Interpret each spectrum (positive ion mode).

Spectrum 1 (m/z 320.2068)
strong (>30%): 111.117 [C8H15+]
medium (5-30%): 69.071 [C5H9+] 112.121 129.128 [C8H17O+] 199.170 [C12H23O2+]
weak (<5%): 59.050 109.102 130.131 149.023 200.173 215.165
Interpretation: Ion C15H30NO6+, likely [M+NH4]+ of C15H26O6; structure open. The spectrum may be mixed. Elutes at 1146 s. CE 30.

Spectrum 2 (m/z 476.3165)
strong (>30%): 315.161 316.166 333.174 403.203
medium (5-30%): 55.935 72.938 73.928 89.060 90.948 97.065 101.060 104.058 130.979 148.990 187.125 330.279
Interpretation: Formula: undetermined. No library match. Elutes at 1151 s. CE 30.

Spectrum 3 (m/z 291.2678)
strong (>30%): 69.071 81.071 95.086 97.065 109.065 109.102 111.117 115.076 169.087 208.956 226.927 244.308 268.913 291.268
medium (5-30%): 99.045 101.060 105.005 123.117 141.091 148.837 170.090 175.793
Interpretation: Formula: undetermined. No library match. Elutes at 1152 s. CE 30.

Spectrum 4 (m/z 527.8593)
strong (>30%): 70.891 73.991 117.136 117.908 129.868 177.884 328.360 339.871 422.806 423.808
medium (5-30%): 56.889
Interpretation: Reads as inorganic or metal-containing ion. Elutes at 1154 s. CE 30.

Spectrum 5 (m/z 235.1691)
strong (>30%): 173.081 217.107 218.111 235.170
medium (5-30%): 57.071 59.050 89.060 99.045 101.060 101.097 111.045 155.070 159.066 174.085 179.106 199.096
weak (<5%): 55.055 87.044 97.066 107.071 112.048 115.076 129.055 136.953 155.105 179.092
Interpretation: Ion formula probably C15H23O2+. The call may need more than this one scan. Some main peaks are unassigned, so the spectrum may be mixed. Elutes at 1160 s. CE 30.

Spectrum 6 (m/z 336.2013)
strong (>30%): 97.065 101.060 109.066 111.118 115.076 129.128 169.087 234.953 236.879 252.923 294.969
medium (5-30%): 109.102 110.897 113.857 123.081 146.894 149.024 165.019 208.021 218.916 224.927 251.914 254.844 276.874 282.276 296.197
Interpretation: Ion formula probably C15H30NO7+. This ion alone may not settle the call. Some main peaks are unassigned, so the spectrum may be mixed. The spectrum may be mixed. Elutes at 1161 s. CE 30.

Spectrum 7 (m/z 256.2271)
strong (>30%): 67.055 [C5H7+] 69.071 [C5H9+] 81.071 [C6H9+] 83.086 [C6H11+] 90.949 95.086 [C7H11+] 97.102 [C7H13+] 109.102 [C8H13+] 113.964 119.086 [C9H11+] 121.102 [C9H13+] 128.951 130.979 131.975 146.962 203.179 [C15H23+ (2 H2O + NH3 lost)]
medium (5-30%): 108.959 111.118 [C8H15+] 123.117 [C9H15+] 133.102 [C10H13+] 137.133 [C10H17+] 139.112 [C9H15O+] 147.117 148.990 163.977 174.022 186.993 221.191 [C15H25O+ (H2O + NH3 lost)]
Interpretation: Ion C15H30NO2+, likely [M+NH4]+ of C15H26O2; structure open. Elutes at 1170 s. CE 30.

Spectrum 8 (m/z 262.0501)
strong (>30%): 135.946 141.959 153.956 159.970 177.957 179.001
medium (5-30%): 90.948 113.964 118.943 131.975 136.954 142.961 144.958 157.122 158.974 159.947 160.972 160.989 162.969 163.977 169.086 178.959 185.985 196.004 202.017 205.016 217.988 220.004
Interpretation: Reads as inorganic or metal-containing ion. Elutes at 1172 s. CE 30.

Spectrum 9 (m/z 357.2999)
strong (>30%): 69.071 [C5H9+] 71.086 [C5H11+] 87.045 [C4H7O2+] 89.060 115.040 [C5H7O3+] 133.086 161.096 [C11H13O+]
medium (5-30%): 57.071 [C4H9+] 83.086 [C6H11+] 109.101 [C8H13+] 111.081 [C7H11O+] 123.118 [C9H15+] 149.133 [C11H17+] 249.186
Interpretation: Ion formula probably C21H41O4+. Elutes at 1192 s. CE 30.

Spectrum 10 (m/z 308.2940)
strong (>30%): 69.071 [C5H9+] 81.071 [C6H9+] 95.086 [C7H11+] 111.118 [C8H15+] 112.120 224.928
medium (5-30%): 57.071 [C4H9+] 61.909 67.055 [C5H7+] 70.074 76.022 83.086 [C6H11+] 85.102 [C6H13+] 97.065 [C6H9O+] 97.102 [C7H13+] 101.061 109.102 [C8H13+] 111.082 [C7H11O+] 111.955 113.061 113.124 123.081 [C8H11O+] 123.117 [C9H15+] 147.117 [C11H15+] 266.941 266.975 272.102 291.268
Interpretation: Ion formula probably C20H38NO+. Elutes at 1194 s. CE 30.

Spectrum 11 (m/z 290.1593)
strong (>30%): 69.071 [C5H9+] 111.117 [C8H15+] 112.121 169.086 [C9H13O3+]
medium (5-30%): 55.055 [C4H7+] 56.058 57.071 [C4H9+] 70.074 97.102 [C7H13+] 101.060 [C5H9O2+] 111.045 [C6H7O2+] 113.124 121.871 123.081 [C8H11O+] 127.076 [C7H11O2+] 167.108 [C10H15O2+] 185.116 187.229 224.929 226.928 227.128 [C12H19O4+ (CH5NO2 lost)] 269.067
Interpretation: Ion formula probably C13H24NO6+. Elutes at 1200 s. CE 30.

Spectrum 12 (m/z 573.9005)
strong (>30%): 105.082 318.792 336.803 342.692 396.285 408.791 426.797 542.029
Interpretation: Reads as inorganic or metal-containing ion. Elutes at 1202 s. CE 30.

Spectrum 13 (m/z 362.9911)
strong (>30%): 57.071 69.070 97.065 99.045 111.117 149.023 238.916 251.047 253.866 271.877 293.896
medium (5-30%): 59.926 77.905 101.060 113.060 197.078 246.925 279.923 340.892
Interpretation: Formula: undetermined. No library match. The spectrum may be mixed. Elutes at 1204 s. CE 30.

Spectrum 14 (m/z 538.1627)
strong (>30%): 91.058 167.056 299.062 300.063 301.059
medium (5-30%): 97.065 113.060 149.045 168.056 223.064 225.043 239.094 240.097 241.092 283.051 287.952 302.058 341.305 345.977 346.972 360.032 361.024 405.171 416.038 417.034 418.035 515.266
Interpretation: Formula: undetermined. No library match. The spectrum may be mixed. Elutes at 1206 s. CE 30.

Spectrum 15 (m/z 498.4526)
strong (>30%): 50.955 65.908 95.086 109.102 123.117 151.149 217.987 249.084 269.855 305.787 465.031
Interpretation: Ion formula probably C30H60NO4+. This scan alone may not settle the call. Some main peaks are unassigned, so the spectrum may be mixed. Elutes at 1219 s. CE 30.

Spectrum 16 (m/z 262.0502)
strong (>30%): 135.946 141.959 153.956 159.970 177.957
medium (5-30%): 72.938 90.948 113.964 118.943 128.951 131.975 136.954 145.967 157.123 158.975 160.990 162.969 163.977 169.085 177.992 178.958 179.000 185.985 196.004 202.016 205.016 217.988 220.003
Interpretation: Reads as inorganic or metal-containing ion. Elutes at 1234 s. CE 30.

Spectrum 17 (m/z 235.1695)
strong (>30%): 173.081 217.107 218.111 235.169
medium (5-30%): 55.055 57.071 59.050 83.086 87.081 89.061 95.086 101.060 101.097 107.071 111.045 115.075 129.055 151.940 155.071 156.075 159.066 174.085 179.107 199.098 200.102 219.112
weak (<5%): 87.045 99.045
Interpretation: Ion formula probably C15H23O2+. The call may need more than this one scan. Some main peaks are unassigned, so the spectrum may be mixed. Elutes at 1234 s. CE 30.

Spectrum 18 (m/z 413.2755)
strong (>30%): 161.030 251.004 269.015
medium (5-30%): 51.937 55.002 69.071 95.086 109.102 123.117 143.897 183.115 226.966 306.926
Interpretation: Formula: undetermined. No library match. Elutes at 1242 s. CE 30.

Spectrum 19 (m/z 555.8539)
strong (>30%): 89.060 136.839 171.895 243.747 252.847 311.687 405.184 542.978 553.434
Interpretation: Reads as inorganic or metal-containing ion. Elutes at 1250 s. CE 30.

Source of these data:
Study organism: Reticulitermes speratus
Acquired on: Q Exactive
Sample metadata: organism: Reticulitermes speratus; isolate: KF_MT552; tissue: King food
Accession: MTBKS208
